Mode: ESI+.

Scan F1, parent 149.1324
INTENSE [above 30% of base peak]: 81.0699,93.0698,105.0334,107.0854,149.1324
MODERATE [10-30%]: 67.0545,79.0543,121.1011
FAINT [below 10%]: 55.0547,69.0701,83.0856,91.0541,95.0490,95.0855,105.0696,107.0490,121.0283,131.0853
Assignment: The ion is C11H17+. (p = 1.00). Retention time: 5.0 min.
Peak assignments: 55.0547 C4H7+; 67.0545 C5H7+; 69.0701 C5H9+; 79.0543 C6H7+; 81.0699 C6H9+; 83.0856 C6H11+; 91.0541 C7H7+; 93.0698 C7H9+; 95.0855 C7H11+; 105.0696 C8H9+; 107.0854 C8H11+; 149.1324 C11H17+ (precursor)

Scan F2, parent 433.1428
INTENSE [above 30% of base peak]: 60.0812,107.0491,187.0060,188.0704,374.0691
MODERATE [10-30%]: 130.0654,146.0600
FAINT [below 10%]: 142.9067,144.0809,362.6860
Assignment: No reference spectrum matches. Candidate ion formulas, none certain: C21H25N2O6S+ (93% of fragment height); C24H22ClN4O2+ (93% of fragment height). Top candidate: [M+H]+ of C21H24N2O6S. Assuming C21H25N2O6S+: main product ions: 374.0691 C18H16NO6S+, 188.0704 C11H10NO2+, 187.0060 C7H7O4S+, 146.0600 C9H8NO+, 144.0809 C10H10N+, 130.0654 C9H8N+, 107.0491 C7H7O+, 60.0812 C3H10N+. Neutral losses: C3H9N to 374.0691. Retention time: 3.3 min.

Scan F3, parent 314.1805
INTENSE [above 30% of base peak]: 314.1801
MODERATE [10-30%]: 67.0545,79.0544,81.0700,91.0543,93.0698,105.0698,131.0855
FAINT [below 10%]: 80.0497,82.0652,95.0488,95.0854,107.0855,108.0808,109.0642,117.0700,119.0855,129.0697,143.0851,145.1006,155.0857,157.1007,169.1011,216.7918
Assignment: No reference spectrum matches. Candidate ion formulas, none certain: C12H28NO8+ (96% of fragment height). Assuming C12H28NO8+: fragments: 143.0851 C11H11+, 129.0697 C10H9+, 119.0855 C9H11+, 117.0700 C9H9+, 109.0642 C7H9O+, 107.0855 C8H11+, 105.0698 C8H9+, 95.0854 C7H11+, 95.0488 C6H7O+, 93.0698 C7H9+, 91.0543 C7H7+, 81.0700 C6H9+, 79.0544 C6H7+, 67.0545 C5H7+. Retention time: 6.0 min.

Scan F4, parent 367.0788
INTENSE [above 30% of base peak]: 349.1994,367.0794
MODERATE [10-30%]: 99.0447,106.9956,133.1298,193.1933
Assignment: The ion is C18H16NaO7+. Another ion of the same compound would help confirm this. Retention time: 3.9 min.

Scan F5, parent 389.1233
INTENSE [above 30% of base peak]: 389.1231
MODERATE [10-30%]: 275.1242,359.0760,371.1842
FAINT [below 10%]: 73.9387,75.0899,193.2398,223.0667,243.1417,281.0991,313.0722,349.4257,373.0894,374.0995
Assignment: The ion is C20H21O8+. A better scan would help confirm this. Retention time: 4.5 min.

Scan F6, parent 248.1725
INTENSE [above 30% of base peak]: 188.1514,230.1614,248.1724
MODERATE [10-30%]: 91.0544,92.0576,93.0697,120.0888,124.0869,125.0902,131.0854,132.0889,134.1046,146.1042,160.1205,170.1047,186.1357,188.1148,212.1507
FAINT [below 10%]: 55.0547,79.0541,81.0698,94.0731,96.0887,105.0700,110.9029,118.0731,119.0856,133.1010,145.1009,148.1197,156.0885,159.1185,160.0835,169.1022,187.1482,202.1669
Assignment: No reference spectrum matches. Formula: undetermined. Neutral losses: H2O to 230.1614, 2 H2O to 212.1507, CH2O2 to 202.1669, C2H4O2 to 188.1514. Fragments with one fitting formula: 124.0869 C6H10N3+, 93.0697 C7H9+, 81.0698 C6H9+, 79.0541 C6H7+. Retention time: 5.4 min.

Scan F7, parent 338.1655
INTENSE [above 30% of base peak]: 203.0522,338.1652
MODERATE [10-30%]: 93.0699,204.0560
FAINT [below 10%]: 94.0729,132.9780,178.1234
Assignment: Ion C16H26NaO6+, likely [M+Na]+ of C16H26O6; structure open. The selected precursor is its M+1 isotope peak. (p = 0.77). Retention time: 3.6 min.

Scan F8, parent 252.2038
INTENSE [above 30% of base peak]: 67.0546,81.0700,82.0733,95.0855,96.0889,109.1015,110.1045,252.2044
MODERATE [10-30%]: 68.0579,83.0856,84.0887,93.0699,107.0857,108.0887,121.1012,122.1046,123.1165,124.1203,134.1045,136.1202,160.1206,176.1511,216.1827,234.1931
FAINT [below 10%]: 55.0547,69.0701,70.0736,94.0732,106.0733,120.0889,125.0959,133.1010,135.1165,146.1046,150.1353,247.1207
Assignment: Best ion formula, uncertain: C16H27O2+. The selected precursor is its M+1 isotope peak. (p = 0.75). Retention time: 5.9 min.

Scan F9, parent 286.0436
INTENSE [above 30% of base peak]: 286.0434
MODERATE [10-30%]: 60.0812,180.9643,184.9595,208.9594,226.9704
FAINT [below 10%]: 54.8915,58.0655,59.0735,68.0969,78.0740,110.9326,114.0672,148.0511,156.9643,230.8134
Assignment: Best ion formula, uncertain: C12H17BrNO2+. (p = 0.65). Retention time: 2.3 min.
Peak assignments: 58.0655 C3H8N+; 60.0812 C3H10N+; 156.9643 C6H6Br+; 180.9643 C8H6Br+; 184.9595 C7H6BrO+; 208.9594 C9H6BrO+; 226.9704 C9H8BrO2+; 286.0434 C12H17BrNO2+ (precursor)

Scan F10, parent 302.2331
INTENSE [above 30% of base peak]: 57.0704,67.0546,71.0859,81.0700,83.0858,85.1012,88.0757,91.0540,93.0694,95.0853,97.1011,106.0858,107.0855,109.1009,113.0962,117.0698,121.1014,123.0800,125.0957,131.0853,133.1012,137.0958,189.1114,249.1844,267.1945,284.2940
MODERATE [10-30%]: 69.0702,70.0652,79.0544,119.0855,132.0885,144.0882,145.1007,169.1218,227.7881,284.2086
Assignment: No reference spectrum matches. Candidate ion formulas, none certain: C16H32NO4+ (85% of fragment height). Top candidate: [M+H]+ of C16H31NO4. Assuming C16H32NO4+: assigned ions: 267.1945 C16H27O3+, 249.1844 C16H25O2+, 189.1114 C9H17O4+, 169.1218 C10H17O2+, 137.0958 C9H13O+, 125.0957 C8H13O+, 123.0800 C8H11O+, 119.0855 C9H11+, 117.0698 C9H9+, 113.0962 C7H13O+, 109.1009 C8H13+, 107.0855 C8H11+, 106.0858 C4H12NO2+, 97.1011 C7H13+, 95.0853 C7H11+, 93.0694 C7H9+, 91.0540 C7H7+, 88.0757 C4H10NO+, 85.1012 C6H13+, 83.0858 C6H11+, 81.0700 C6H9+, 79.0544 C6H7+, 71.0859 C5H11+, 70.0652 C4H8N+, 69.0702 C5H9+, 67.0546 C5H7+, 57.0704 C4H9+. Retention time: 5.8 min.

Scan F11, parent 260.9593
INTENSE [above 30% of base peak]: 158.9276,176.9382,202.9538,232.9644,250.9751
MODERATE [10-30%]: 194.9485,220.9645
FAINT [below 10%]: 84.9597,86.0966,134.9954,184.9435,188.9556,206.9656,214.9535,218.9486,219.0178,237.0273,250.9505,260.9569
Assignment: Reads as inorganic or metal-containing ion. (p = 0.80). Retention time: 0.3 min.

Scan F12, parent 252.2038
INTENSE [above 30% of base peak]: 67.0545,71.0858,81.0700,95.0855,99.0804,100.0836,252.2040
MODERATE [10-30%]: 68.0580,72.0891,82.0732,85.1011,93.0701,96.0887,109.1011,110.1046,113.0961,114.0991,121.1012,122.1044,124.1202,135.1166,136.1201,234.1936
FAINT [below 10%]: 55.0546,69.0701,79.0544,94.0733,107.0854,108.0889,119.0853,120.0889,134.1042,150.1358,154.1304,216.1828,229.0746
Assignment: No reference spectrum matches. Formula: undetermined. Neutral losses: H2O to 234.1936, 2 H2O to 216.1828. Fragments with one fitting formula: 113.0961 C7H13O+, 99.0804 C6H11O+, 85.1011 C6H13+, 71.0858 C5H11+, 69.0701 C5H9+, 55.0546 C4H7+. Retention time: 5.2 min.

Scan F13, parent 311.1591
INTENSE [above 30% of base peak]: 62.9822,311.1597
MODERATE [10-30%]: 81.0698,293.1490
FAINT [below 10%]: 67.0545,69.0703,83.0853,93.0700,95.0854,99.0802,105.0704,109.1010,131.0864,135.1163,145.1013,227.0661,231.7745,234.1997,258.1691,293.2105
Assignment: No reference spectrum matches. Formula: undetermined. Neutral losses: H2O to 293.1490. Fragments with one fitting formula: 109.1010 C8H13+, 99.0802 C6H11O+, 95.0854 C7H11+, 93.0700 C7H9+, 83.0853 C6H11+, 81.0698 C6H9+, 69.0703 C5H9+, 67.0545 C5H7+. Retention time: 5.5 min.

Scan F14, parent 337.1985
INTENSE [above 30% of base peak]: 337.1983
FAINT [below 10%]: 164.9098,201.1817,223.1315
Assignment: The ion is C17H30NaO5+. Another ion of the same compound would help confirm this. Retention time: 3.5 min.

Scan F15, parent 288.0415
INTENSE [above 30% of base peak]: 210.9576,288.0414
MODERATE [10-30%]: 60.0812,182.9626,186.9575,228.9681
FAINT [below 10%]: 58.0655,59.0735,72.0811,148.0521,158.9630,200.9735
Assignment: Reads as inorganic or metal-containing ion. (p = 0.65). Retention time: 2.3 min.

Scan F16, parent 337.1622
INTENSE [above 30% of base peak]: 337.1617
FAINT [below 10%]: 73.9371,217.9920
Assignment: Best ion formula, uncertain: C16H26NaO6+. Another ion of the same compound would help confirm this. Retention time: 3.3 min.

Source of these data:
Source given for the study: environmental samples
Acquired on: Q Exactive
Sample: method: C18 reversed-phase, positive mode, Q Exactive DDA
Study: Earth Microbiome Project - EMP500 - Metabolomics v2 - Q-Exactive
